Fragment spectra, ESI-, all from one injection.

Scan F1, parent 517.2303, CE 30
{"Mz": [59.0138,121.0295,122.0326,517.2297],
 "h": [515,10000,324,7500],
 "assignment": ["C2H3O2-","C7H5O2-","","C24H37O12- precursor"]}
Identity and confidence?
Best ion formula, uncertain: C24H37O12-. Retention 9.0 min.
Chance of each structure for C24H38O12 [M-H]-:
O=C(O)c1ccc(C(=O)OCCOCCOCCOCCOCCOCCOCCOCCO)cc1 (in silico) 0.08
O=C(O)c1cccc(C(=O)OCCOCCOCCOCCOCCOCCOCCOCCO)c1 (in silico) 0.03
O=C(O)OCCOCCOCCOCCOCCOCCOCCOCCOC(=O)c1ccccc1 (in silico) 0.03
something else 0.86

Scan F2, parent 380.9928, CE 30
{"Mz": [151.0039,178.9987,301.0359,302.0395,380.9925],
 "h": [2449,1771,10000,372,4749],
 "assignment": ["","","C15H9O7- loss of SO3","","C15H9O10S- precursor"]}
What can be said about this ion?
[M-H]- of C15H10O10S; a weak lead is quercetin 3'-sulfate, O=c1c(O)c(-c2ccc(O)c(OS(=O)(=O)O)c2)oc2cc(O)cc(O)c12 or something close to it. Retention 8.9 min.
Chance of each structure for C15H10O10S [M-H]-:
Quercetin 3-O-sulfate, O=c1c(OS(=O)(=O)O)c(-c2ccc(O)c(O)c2)oc2cc(O)cc(O)c12 0.30
quercetin 3'-sulfate, O=c1c(O)c(-c2ccc(O)c(OS(=O)(=O)O)c2)oc2cc(O)cc(O)c12 0.19
O=c1c(O)c(-c2ccc(OS(=O)(=O)O)c(O)c2)oc2cc(O)cc(O)c12 0.11
something else 0.40

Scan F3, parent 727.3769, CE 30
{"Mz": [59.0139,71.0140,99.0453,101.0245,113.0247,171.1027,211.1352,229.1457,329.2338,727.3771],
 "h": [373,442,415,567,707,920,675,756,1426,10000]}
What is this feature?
No confident match or formula. Retention 9.2 min.

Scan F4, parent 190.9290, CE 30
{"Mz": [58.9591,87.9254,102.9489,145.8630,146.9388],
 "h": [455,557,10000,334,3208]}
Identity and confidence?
Likely inorganic or metal-containing ion. Retention 9.0 min.

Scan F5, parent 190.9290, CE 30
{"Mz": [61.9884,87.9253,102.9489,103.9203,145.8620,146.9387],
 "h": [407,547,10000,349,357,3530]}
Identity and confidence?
Likely inorganic or metal-containing ion. Retention 8.2 min.

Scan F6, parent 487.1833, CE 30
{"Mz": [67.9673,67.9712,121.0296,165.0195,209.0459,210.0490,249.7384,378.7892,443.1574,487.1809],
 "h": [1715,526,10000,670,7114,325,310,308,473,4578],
 "assignment": ["","","C7H5O2-","C8H5O4-","C10H9O5-","","","","C20H27O11- loss of C2H4O","C22H31O12- precursor"]}
Annotation?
Ion C22H31O12-, likely [M-H]- of C22H32O12; structure open. Likely class: Benzene and substituted derivatives. Retention 9.1 min.
Chance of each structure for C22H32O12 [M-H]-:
O=C(O)COCCOCCOCCOCCOCCOC(=O)c1ccc(C(=O)OCCO)cc1 (in silico) 0.11
something else 0.89

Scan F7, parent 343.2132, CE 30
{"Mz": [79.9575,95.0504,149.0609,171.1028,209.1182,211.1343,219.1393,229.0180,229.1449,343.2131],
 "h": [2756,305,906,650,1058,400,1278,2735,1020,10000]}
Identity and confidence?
Ion C18H31O6-, likely [M-H]- of C18H32O6; structure open. The spectrum may be mixed. Retention 8.7 min.

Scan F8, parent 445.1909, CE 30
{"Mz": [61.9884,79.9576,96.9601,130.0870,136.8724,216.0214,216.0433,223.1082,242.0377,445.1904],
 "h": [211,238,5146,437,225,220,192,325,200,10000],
 "assignment": ["","","HO4S-","","","","","","","C21H33O8S- precursor"]}
What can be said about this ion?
Ion C21H33O8S-, likely [M-H]- of C21H34O8S; structure open. A better scan would help confirm this. Retention 8.3 min.
Chance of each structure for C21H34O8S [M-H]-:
CC12CCC(O)CC1CCC1C2C(OS(=O)(=O)O)CC2(C)C1CCC2(O)C(=O)CO (in silico) 0.06
Ptilosteroid A, C=CC1C(O)C(O)C2C3CCC4C(O)C(O)C(OS(=O)(=O)O)CC4(C)C3CCC12C 0.04
CC12CCC(OS(=O)(=O)O)CC1CCC1C2C(O)CC2(C)C1CCC2(O)C(=O)CO (in silico) 0.03
something else 0.87

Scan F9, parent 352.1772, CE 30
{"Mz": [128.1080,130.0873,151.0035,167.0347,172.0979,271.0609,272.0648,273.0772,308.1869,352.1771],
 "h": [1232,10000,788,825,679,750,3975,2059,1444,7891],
 "assignment": ["C7H14NO-","C6H12NO2-","","C8H7O4- loss of C10H19NO2","C8H14NO3- loss of C10H12O3","","","","C17H26NO4- loss of CO2","C18H26NO6- precursor"]}
Best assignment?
[M-H]- of C18H27NO6; a weak lead is CCC(C)C(NC(=O)CC1CCC(=O)C1CC=CCC(=O)O)C(=O)O or something close to it. Retention 8.8 min.
Chance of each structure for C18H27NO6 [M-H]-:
CCC(C)C(NC(=O)CC1CCC(=O)C1CC=CCC(=O)O)C(=O)O 0.37
something else 0.63

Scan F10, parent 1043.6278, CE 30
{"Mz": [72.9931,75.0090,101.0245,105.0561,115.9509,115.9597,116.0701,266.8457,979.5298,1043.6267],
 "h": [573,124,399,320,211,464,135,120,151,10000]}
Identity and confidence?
No annotation. Retention 8.9 min.

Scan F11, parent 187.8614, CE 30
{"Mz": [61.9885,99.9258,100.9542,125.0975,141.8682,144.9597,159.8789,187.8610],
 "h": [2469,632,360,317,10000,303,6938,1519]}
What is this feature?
Likely inorganic or metal-containing ion. Retention 9.0 min.

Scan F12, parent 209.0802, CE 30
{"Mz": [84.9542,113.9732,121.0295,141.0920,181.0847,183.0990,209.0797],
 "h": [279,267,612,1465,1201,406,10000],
 "assignment": ["","","C7H5O2- loss of C2H9NaO2","C8H13O2- loss of CHNaO2","C8H14NaO3- loss of CO","","C9H14NaO4- precursor"]}
Identity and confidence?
Best ion formula, uncertain: C9H14NaO4-. This ion alone may not settle the call. Retention 8.2 min.

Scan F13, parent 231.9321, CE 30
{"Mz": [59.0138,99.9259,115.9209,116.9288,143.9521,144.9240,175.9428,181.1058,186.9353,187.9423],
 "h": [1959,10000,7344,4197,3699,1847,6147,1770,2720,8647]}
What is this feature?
Likely inorganic or metal-containing ion. Retention 9.3 min.

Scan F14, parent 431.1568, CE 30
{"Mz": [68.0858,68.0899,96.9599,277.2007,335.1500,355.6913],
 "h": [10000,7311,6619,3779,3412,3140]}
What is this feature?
Composition C19H27O11-; not identified further. This ion alone may not settle the call. Some main peaks are unassigned, so the spectrum may be mixed. Retention 8.4 min.

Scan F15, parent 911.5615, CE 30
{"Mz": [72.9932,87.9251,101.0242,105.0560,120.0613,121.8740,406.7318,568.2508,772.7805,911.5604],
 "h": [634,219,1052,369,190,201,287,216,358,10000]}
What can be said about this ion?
No annotation. Retention 8.5 min.

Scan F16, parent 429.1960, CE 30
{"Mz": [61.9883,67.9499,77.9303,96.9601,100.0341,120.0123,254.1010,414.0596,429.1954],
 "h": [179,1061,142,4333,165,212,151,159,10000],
 "assignment": ["","","","HO4S-","","","","","C21H33O7S- precursor"]}
Best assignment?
Best ion formula, uncertain: C21H33O7S-. Retention 9.3 min.
Chance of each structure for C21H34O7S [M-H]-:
ptilosteroid C, C=CC1CC(O)C2C3CCC4C(O)C(O)C(OS(=O)(=O)O)CC4(C)C3CCC12C 0.34
Ptilosteroid B, C=CC1C(O)CC2C3CCC4C(O)C(O)C(OS(=O)(=O)O)CC4(C)C3CCC12C 0.11
something else 0.55

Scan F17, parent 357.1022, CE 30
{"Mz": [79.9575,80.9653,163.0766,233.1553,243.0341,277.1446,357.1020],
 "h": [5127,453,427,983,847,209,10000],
 "assignment": ["","HO3S-","C10H11O2- loss of C6H10O5S","C15H21O2- loss of CO5S","C10H11O5S- loss of C6H10O2","C16H21O4- loss of SO3","C16H21O7S- precursor"]}
What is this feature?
[M-H]- of C16H22O7S; best candidate, uncertain: Cc1c(C)c2c(c(C)c1OS(=O)(=O)O)CCC(C)(CCC(=O)O)O2. Retention 9.1 min.
Chance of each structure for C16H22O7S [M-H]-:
Cc1c(C)c2c(c(C)c1OS(=O)(=O)O)CCC(C)(CCC(=O)O)O2 0.68
Cc1c(C)c(OS(=O)(=O)O)c(C)c(CCC2(C)CCC(=O)O2)c1O 0.09
something else 0.23

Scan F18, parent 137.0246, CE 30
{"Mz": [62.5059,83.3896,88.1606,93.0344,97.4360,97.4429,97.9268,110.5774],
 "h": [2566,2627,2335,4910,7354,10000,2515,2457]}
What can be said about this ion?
Composition C7H5O3-; not identified further. A better scan would help confirm this. Some main peaks are unassigned, so the spectrum may be mixed. Retention 8.5 min.

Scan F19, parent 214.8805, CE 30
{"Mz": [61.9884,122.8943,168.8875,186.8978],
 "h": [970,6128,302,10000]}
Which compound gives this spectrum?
Likely inorganic or metal-containing ion. Retention 8.6 min.

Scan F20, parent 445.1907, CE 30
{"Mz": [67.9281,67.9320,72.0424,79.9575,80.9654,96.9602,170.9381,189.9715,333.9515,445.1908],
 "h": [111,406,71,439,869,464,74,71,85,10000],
 "assignment": ["","","","","HO3S-","HO4S-","","","","C21H33O8S- precursor"]}
Identity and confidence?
Best ion formula, uncertain: C21H33O8S-. This ion alone may not settle the call. Retention 9.3 min.

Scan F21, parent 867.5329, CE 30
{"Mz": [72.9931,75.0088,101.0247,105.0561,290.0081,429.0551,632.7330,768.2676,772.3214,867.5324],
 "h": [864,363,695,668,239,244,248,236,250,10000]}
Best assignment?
Not annotated. Retention 8.4 min.

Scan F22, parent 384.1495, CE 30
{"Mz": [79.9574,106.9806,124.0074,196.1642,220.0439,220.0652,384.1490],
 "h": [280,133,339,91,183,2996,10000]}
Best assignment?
Candidate ion formulas, none certain: C18H26NO6S- (81% of fragment height). The first would be C18H27NO6S as [M-H]-. Under C18H26NO6S-: main product ions: 220.0652 C8H14NO4S-, 220.0439 C11H10NO2S-, 124.0074 C2H6NO3S-, 106.9806 C2H3O3S-. Retention 8.5 min.

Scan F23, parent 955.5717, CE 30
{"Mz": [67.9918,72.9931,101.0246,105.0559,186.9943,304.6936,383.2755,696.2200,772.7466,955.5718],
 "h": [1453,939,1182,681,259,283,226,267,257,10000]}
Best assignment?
Unknown. Retention 8.6 min.

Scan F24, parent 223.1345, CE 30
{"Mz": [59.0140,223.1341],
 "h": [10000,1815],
 "assignment": ["C2H3O2- loss of C11H16O","C13H19O3- precursor"]}
Best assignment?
Ion C13H19O3-, likely [M-H]- of C13H20O3; structure open. Retention 9.2 min.

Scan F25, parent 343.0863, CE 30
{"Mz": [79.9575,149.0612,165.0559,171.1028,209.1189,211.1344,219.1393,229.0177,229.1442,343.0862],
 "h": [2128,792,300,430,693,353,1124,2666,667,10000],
 "assignment": ["","C9H9O2- loss of C6H10O5S","C9H9O3- loss of C6H10O4S","C9H15O3- loss of C6H4O4S","C12H17O3- loss of C3H2O4S","C12H19O3- loss of C3O4S","C14H19O2- loss of CO5S","C9H9O5S- loss of C6H10O2","","C15H19O7S- precursor"]}
What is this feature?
Ion C15H19O7S-, likely [M-H]- of C15H20O7S; structure open. The spectrum may be mixed. Retention 8.7 min.
Chance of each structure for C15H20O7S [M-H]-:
gamma-CEHC sulfate, Cc1c(OS(=O)(=O)O)cc2c(c1C)OC(C)(CCC(=O)O)CC2 0.21
something else 0.79

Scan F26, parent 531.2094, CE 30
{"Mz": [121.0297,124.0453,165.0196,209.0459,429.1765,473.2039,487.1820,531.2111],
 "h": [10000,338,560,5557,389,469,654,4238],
 "assignment": ["C7H5O2-","","C8H5O4-","C10H9O5-","","C22H33O11- loss of C2H2O2","C22H31O12- loss of C2H4O","C24H35O13- precursor"]}
Best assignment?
Ion C24H35O13-, likely [M-H]- of C24H36O13; structure open. Retention 9.2 min.
Chance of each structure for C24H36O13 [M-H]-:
O=C(O)COCCOCCOCCOCCOCCOCCOC(=O)c1ccc(C(=O)OCCO)cc1 (in silico) 0.07
O=C(O)COCCOCCOCCOCCOCCOCCOCCOC(=O)c1ccc(C(=O)O)cc1 (in silico) 0.03
something else 0.90

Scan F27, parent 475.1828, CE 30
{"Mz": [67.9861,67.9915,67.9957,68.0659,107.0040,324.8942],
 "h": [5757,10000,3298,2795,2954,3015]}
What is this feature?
Composition C21H31O12-; not identified further. This ion alone may not settle the call. Some main peaks are unassigned, so the spectrum may be mixed. Retention 8.6 min.

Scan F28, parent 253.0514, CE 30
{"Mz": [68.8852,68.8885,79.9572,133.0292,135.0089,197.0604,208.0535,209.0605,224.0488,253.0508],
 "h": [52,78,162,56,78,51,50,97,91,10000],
 "assignment": ["","","","C8H5O2- loss of C7H4O2","","C13H9O2- loss of C2O2","C14H8O2-•","C14H9O2- loss of CO2","C14H8O3-•","C15H9O4- precursor"]}
Which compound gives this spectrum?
[M-H]- of C15H10O4; best candidate, uncertain: Daidzein, O=c1c(-c2ccc(O)cc2)coc2cc(O)ccc12. Retention 9.1 min.
Chance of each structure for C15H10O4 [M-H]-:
Daidzein, O=c1c(-c2ccc(O)cc2)coc2cc(O)ccc12 0.52
Anhydroglycinol, Oc1ccc2c(c1)OCc1c-2oc2cc(O)ccc12 0.03
6-hydroxy-3-(3-hydroxyphenyl)chromen-4-one, O=c1c(-c2cccc(O)c2)coc2ccc(O)cc12 0.03
something else 0.42

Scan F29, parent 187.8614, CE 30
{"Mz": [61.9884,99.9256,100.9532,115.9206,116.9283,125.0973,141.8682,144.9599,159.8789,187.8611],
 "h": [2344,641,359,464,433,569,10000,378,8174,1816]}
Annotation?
Likely inorganic or metal-containing ion. Retention 8.6 min.

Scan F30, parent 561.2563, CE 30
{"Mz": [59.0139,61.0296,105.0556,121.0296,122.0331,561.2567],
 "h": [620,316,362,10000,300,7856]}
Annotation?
Candidate ion formulas, none certain: C26H41O13- (77% of fragment height). The first would be C26H42O13 as [M-H]-. Under C26H41O13-: peaks explained: 121.0296 C7H5O2-, 59.0139 C2H3O2-. Retention 9.2 min.

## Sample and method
Mass spectrometer: Thermo Scientific Q Exactive Plus
